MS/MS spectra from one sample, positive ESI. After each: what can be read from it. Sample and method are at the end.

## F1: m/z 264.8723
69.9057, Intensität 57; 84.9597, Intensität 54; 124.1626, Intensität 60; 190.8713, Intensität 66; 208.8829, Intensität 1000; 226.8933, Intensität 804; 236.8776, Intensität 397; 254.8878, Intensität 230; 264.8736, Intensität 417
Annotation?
Reads as inorganic or metal-containing ion. Estimated probability 0.80. tR 5 s.

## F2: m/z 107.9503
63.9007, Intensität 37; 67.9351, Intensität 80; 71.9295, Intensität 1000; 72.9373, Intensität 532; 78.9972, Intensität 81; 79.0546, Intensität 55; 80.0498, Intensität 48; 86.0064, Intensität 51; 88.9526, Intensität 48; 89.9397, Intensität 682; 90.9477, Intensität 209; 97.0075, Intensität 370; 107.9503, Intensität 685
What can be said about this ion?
Reads as inorganic or metal-containing ion. Estimated probability 0.80. tR 9 s.

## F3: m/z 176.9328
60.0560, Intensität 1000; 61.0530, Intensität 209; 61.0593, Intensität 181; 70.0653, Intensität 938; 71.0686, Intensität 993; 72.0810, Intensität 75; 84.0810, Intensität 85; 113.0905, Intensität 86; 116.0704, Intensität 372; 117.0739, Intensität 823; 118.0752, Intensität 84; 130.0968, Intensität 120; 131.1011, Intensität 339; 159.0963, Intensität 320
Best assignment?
No annotation. tR 13 s.

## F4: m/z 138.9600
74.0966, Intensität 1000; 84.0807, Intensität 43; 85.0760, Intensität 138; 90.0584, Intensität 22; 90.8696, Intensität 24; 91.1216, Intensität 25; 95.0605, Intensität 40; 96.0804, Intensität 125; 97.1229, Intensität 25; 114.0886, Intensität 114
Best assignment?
No confident match or formula. tR 14 s.

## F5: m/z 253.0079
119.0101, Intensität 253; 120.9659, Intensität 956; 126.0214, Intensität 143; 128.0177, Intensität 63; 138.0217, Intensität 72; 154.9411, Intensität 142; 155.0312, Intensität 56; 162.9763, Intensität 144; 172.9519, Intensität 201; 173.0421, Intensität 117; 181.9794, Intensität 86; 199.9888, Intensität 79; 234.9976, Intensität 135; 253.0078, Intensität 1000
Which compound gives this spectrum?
Composition C5H11NaO8P+; not identified further. tR 18 s.

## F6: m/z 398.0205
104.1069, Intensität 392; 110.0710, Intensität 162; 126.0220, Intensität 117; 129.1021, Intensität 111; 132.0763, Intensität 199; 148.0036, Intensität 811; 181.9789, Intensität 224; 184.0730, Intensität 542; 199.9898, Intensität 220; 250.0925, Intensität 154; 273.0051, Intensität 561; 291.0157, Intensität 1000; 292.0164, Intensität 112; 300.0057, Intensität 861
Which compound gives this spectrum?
Small ions: 129.1021 C6H13N2O+, 110.0710 C5H8N3+, 104.1069 C5H14NO+. Commonly read as 110.0710 (histidine immonium), 104.1069 (choline), though other structures fit. tR 19 s.

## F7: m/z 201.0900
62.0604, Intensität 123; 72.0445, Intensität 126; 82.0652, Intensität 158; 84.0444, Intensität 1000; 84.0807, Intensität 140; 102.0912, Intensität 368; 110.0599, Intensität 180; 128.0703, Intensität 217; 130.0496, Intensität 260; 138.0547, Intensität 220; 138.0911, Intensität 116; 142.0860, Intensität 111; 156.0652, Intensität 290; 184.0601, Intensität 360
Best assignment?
Small ions: 138.0911 C8H12NO+, 84.0807 C5H10N+, 82.0652 C5H8N+, 62.0604 C2H8NO+. tR 20 s.

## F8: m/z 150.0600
56.0499, Intensität 904 [C3H6N+ (C2H6O2S lost)]; 57.0531, Intensität 26; 61.0110, Intensität 349 [C2H5S+ (C3H7NO2 lost)]; 74.0236, Intensität 48 [C2H4NO2+ (C3H8S lost)]; 74.0602, Intensität 67 [C3H8NO+ (C2H4OS lost)]; 84.0443, Intensität 58 [C4H6NO+ (CH6OS lost)]; 85.0283, Intensität 29; 85.0476, Intensität 54; 87.0262, Intensität 105 [C4H7S+ (CH5NO2 lost)]; 102.0548, Intensität 280 [C4H8NO2+ (CH4S lost)]; 104.0527, Intensität 1000 [C4H10NS+ (CH2O2 lost)]; 122.0596, Intensität 26; 133.0315, Intensität 678 [C5H9O2S+ (NH3 lost)]; 150.0565, Intensität 122 [C5H12NO2S+ (precursor)]
Identity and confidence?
Likely formula C5H11NO2S ([M+H]+, ion C5H12NO2S+). Likely class: Carboxylic acids and derivatives. Estimated probability 0.86. tR 21 s.
Structure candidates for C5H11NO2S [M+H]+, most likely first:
  0.15 Methionine, CSCCC(N)C(=O)O
  0.85 something else

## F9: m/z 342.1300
60.0811, Intensität 54 [C3H10N+]; 70.0652, Intensität 46 [C4H8N+]; 84.0809, Intensität 19; 85.0283, Intensität 63 [C4H5O2+]; 86.0964, Intensität 227 [C5H12N+]; 104.1068, Intensität 1000 [C5H14NO+]; 124.9995, Intensität 73 [C2H6O4P+]; 138.0218, Intensität 62; 159.0646, Intensität 41 [C7H11O4+ (C5H14NO4P lost)]; 184.0730, Intensität 896 [C5H15NO4P+ (C7H10O4 lost)]; 201.0752, Intensität 38; 213.1231, Intensität 18; 324.1190, Intensität 19; 342.1300, Intensität 172 [C12H25NO8P+ (precursor)]
Best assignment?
Likely formula C12H24NO8P ([M+H]+, ion C12H25NO8P+). Likely class: Glycerophospholipids. Estimated probability 0.84. tR 21 s.
Structure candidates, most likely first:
  0.48 CC(=O)OCC(COP(=O)([O-])OCC[N+](C)(C)C)OC(C)=O as [M+H]+
  0.06 CC(=O)OC(C)C(=O)OCCOP(=O)(O)OCC[N+](C)(C)C as [M+H]+
  0.46 something else

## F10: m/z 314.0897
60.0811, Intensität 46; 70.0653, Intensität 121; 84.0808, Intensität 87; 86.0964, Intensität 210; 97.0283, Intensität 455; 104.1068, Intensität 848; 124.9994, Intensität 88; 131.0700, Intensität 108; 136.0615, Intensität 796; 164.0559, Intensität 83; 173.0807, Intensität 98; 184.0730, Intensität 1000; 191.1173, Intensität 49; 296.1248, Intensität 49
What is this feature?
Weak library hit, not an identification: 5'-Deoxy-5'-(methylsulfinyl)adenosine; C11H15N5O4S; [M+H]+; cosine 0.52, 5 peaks. Small ions: 173.0807 C8H13O4+, 136.0615 C5H6N5+, 131.0700 C6H11O3+, 104.1068 C5H14NO+, 97.0283 C5H5O2+, 86.0964 C5H12N+, 84.0808 C5H10N+, 70.0653 C4H8N+. Commonly read as 136.0615 (protonated adenine), 104.1068 (choline), though other structures fit. tR 22 s.

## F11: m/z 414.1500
60.0811, Intensität 48 [C3H10N+]; 70.0655, Intensität 10; 86.0964, Intensität 203 [C5H12N+]; 104.1068, Intensität 1000 [C5H14NO+]; 105.1102, Intensität 26; 124.9997, Intensität 92 [C2H6O4P+]; 137.0457, Intensität 22; 157.0497, Intensität 11; 181.0261, Intensität 28; 184.0730, Intensität 966 [C5H15NO4P+]; 185.0762, Intensität 11; 240.0995, Intensität 28; 396.1418, Intensität 13; 414.1519, Intensität 123 [C15H29NO10P+ (precursor)]
Best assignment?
Ion formula probably C15H29NO10P+. Estimated probability 0.76. tR 23 s.

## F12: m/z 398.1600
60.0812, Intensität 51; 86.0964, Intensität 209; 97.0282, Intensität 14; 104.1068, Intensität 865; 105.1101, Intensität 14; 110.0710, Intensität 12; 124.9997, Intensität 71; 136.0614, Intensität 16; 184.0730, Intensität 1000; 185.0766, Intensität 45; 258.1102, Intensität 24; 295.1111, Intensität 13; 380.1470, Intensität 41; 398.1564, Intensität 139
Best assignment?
Small ions: 104.1068 C5H14NO+, 86.0964 C5H12N+, 60.0812 C3H10N+. Commonly read as 104.1068 (choline), though other structures fit. tR 23 s.

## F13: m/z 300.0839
58.0654, Intensität 75 [C3H8N+]; 84.0442, Intensität 83 [C4H6NO+]; 84.0808, Intensität 40 [C5H10N+]; 97.0283, Intensität 122 [C5H5O2+]; 100.0758, Intensität 175 [C5H10NO+]; 116.0340, Intensität 46 [C4H6NO3+ (C5H13O5P lost)]; 124.0754, Intensität 106 [C7H10NO+ (C2H9O7P lost)]; 130.0497, Intensität 125 [C5H8NO3+ (C4H11O5P lost)]; 136.0616, Intensität 790; 137.0651, Intensität 88; 142.0860, Intensität 120 [C7H12NO2+ (C2H7O6P lost)]; 184.0967, Intensität 118; 199.9893, Intensität 77; 202.1070, Intensität 1000 [C9H16NO4+ (H3PO4 lost)]
What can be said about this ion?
Likely Phosphopantothenic acid, CC(C)(COP(=O)(O)O)C(O)C(=O)NCCC(=O)O (C9H18NO8P, [M+H]+). Likely class: Carboxylic acids and derivatives. Estimated probability 0.71. tR 24 s.
Structure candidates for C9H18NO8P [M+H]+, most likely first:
  0.71 Phosphopantothenic acid, CC(C)(COP(=O)(O)O)C(O)C(=O)NCCC(=O)O
  0.29 something else

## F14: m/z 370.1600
60.0811, Intensität 52 [C3H10N+]; 67.0545, Intensität 28; 86.0963, Intensität 207 [C5H12N+]; 104.1068, Intensität 973 [C5H14NO+]; 105.1104, Intensität 28; 113.0595, Intensität 20; 124.9995, Intensität 89 [C2H6O4P+]; 169.0861, Intensität 23; 181.0260, Intensität 26; 184.0730, Intensität 1000 [C5H15NO4P+ (C9H14O4 lost)]; 185.0765, Intensität 28; 220.9982, Intensität 37; 352.1511, Intensität 68 [C14H27NO7P+ (H2O lost)]; 370.1616, Intensität 168 [C14H29NO8P+ (precursor)]
What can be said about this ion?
Tentatively the lipid LPC 6:1;O (C14H28NO8P, [M+H]+). Estimated probability 0.86. tR 25 s.

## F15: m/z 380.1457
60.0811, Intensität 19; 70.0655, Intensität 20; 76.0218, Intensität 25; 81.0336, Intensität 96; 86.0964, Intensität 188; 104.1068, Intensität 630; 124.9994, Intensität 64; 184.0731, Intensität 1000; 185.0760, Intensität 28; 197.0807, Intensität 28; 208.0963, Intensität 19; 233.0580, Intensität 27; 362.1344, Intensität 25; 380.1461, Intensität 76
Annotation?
Candidate ion formulas, none certain: C20H23NNaO5+ 0.40. Small ions: 104.1068 C5H14NO+, 86.0964 C5H12N+, 81.0336 C5H5O+. Commonly read as 104.1068 (choline), though other structures fit. tR 25 s.

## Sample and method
Sample origin: Mus musculus
Mass spectrometer: Q Exactive
Preparation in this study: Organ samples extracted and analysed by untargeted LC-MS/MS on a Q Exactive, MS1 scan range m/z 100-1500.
Run details: sex: female; material: heart
Data set: ABX 3D Mouse Plates 22-28
